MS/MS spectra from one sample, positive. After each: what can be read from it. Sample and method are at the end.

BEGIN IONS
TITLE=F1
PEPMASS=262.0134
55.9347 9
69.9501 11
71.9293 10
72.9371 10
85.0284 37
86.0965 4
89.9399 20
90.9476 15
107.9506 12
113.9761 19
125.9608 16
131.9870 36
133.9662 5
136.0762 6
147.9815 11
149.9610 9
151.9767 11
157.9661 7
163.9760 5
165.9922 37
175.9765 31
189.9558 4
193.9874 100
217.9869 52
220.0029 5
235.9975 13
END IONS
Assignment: Likely inorganic or metal-containing ion. Confidence 0.80. tR 1.1 min.

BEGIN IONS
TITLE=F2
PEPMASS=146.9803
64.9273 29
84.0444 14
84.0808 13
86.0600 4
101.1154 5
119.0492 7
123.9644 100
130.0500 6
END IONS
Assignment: Likely inorganic or metal-containing ion. This scan alone may not settle the call. Confidence 0.78. tR 1.0 min.

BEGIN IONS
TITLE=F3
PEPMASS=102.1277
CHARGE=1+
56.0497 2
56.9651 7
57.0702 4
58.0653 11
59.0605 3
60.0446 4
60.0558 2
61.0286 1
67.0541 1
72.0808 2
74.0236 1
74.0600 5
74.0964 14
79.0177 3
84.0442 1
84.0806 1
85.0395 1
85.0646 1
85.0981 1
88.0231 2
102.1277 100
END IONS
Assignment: Precursor loses C2H4 to 74.0964, C2H7N to 57.0702. [M+H]+ of C6H15N, probably Triethylamine, CCN(CC)CC. Class: Organonitrogen compounds. Confidence 0.70. tR 1.0 min.
Chance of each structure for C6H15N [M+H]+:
- Triethylamine, CCN(CC)CC 70%
- other 30%

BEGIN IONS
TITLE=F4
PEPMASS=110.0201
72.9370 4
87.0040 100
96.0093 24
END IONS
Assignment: Likely magnesium adduct ion: MgC2H4N3O+. Confidence 0.92. tR 1.1 min.

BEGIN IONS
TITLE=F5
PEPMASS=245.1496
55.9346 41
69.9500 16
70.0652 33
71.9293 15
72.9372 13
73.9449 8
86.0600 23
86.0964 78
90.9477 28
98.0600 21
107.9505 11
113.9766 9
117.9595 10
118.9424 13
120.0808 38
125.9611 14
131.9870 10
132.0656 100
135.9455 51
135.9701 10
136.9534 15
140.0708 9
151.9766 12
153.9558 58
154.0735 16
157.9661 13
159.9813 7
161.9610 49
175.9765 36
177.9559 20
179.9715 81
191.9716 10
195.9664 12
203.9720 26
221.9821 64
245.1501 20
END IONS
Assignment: Ion C11H21N2O4+, likely [M+H]+ of C11H20N2O4; structure open. Some main peaks are unassigned, so the spectrum may be mixed. tR 1.1 min.

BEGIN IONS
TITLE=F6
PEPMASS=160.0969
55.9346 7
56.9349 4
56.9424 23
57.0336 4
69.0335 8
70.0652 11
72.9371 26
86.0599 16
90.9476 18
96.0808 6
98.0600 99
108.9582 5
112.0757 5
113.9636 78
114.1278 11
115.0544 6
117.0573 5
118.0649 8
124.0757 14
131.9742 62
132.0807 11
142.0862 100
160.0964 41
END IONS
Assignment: Precursor loses H2O to 142.0862, 2 H2O to 124.0757. Ion C7H14NO3+, likely [M+H]+ of C7H13NO3; structure open. This scan alone may not settle the call. Confidence 0.89. tR 1.2 min.
Chance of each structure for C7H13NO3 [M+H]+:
- 1-(2,3-dihydroxypropyl)pyrrolidin-2-one, O=C1CCCN1CC(O)CO (in silico) 11%
- other 89%

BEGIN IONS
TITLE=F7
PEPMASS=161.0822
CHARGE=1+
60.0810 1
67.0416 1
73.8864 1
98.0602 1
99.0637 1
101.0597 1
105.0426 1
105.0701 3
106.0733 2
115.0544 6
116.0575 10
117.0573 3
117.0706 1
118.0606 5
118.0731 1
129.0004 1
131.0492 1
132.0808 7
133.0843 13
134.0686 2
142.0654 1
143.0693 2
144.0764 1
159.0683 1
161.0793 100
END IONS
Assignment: Small ions: 132.0808 C9H10N+, 115.0544 C9H7+, 105.0701 C8H9+, 98.0602 C5H8NO+. No confident formula. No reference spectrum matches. tR 1.0 min.

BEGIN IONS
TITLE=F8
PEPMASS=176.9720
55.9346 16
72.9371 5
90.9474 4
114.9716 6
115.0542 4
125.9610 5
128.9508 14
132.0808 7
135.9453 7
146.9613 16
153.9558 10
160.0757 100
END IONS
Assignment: Likely iron adduct ion: FeC3H7NO4+. Confidence 0.94. tR 1.2 min.

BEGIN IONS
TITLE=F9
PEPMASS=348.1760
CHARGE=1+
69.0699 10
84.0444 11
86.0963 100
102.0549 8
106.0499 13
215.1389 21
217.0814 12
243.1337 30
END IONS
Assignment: Tentatively Ile-Glu-Ser, CCC(C)C(N)C(=O)NC(CCC(=O)O)C(=O)NC(CO)C(=O)O or a related isomer (C14H25N3O7, [M+H]+). Class: Polypeptides. Confidence 0.58. tR 1.1 min.
Chance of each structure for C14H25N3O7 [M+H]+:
- Ile-Glu-Ser, CCC(C)C(N)C(=O)NC(CCC(=O)O)C(=O)NC(CO)C(=O)O 58%
- Leu-Glu-Ser, CC(C)CC(N)C(=O)NC(CCC(=O)O)C(=O)NC(CO)C(=O)O 5%
- other 37%

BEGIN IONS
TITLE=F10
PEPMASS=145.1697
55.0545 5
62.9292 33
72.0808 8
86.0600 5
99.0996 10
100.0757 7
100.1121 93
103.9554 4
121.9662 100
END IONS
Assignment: Precursor loses C2H7N to 100.1121. Best ion formula, uncertain: C8H21N2+. Some main peaks are unassigned, so the spectrum may be mixed. tR 1.0 min.

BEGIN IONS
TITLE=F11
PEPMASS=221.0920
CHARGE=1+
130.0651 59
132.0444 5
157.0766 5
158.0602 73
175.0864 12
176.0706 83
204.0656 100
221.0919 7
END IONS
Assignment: Precursor loses NH3 to 204.0656, CH3NO to 176.0706, CH2O2 to 175.0864. [M+H]+ of C11H12N2O3; best candidate, uncertain: Oxindolylalanine, NC(CC1C(=O)Nc2ccccc21)C(=O)O. Confidence 0.60. tR 1.1 min.
Chance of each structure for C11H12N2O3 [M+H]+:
- Oxindolylalanine, NC(CC1C(=O)Nc2ccccc21)C(=O)O 60%
- 2-amino-3-(5-hydroxy-1H-indol-4-yl)propanoic acid, NC(Cc1c(O)ccc2[nH]ccc12)C(=O)O 4%
- 3-(4-oxo-2,3-dihydro-1H-quinazolin-2-yl)propanoic acid, O=C(O)CCC1NC(=O)c2ccccc2N1 3%
- other 33%

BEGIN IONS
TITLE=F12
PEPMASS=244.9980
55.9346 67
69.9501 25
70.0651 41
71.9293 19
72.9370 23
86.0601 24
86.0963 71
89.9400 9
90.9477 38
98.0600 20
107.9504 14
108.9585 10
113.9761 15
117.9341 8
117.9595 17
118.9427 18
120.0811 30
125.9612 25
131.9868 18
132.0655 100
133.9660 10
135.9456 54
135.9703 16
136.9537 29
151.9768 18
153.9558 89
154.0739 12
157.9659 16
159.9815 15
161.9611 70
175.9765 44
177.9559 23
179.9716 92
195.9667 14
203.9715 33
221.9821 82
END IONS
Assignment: Likely inorganic or metal-containing ion. Confidence 0.80. tR 1.1 min.

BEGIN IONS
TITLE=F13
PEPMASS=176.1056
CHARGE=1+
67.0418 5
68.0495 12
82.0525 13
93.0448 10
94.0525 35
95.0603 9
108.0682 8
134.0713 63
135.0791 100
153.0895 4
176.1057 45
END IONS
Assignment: Small ions: 134.0713 C7H8N3+, 68.0495 C4H6N+. No confident formula. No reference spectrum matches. tR 1.0 min.

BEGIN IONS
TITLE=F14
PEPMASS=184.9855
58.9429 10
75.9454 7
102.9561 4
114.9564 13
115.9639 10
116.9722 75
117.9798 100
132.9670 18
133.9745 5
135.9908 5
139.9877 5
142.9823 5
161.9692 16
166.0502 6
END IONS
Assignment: Likely inorganic or metal-containing ion. Confidence 0.80. tR 1.2 min.

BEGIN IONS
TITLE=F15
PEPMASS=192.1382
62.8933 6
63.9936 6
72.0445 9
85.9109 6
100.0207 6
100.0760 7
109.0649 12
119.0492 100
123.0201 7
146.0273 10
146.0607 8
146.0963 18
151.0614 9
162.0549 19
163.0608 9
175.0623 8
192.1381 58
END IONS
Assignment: Precursor loses C2H6O to 146.0963. [M+H]+ of C12H17NO; best candidate, uncertain: DEET, CCN(CC)C(=O)c1cccc(C)c1. Class: Benzene and substituted derivatives. This scan alone may not settle the call. Confidence 0.60. tR 1.0 min.
Chance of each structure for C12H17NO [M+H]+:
- DEET, CCN(CC)C(=O)c1cccc(C)c1 60%
- N,N-diethyl-4-methylbenzamide, CCN(CC)C(=O)c1ccc(C)cc1 7%
- other 33%

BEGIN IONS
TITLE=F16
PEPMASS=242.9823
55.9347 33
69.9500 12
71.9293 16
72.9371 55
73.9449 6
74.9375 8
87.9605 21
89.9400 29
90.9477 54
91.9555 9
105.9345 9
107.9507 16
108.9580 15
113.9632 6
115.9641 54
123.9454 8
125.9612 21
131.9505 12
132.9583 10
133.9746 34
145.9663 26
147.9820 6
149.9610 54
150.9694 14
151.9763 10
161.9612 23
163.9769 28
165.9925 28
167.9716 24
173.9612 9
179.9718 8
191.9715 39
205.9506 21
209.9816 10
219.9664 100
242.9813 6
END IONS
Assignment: Likely inorganic or metal-containing ion. Confidence 0.80. tR 1.1 min.

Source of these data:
Organism: Mus musculus
Mass spectrometer: Q Exactive
Material: blood serum
Extract: 70% methanol
Dataset: BAAT knockout mouse metabolome
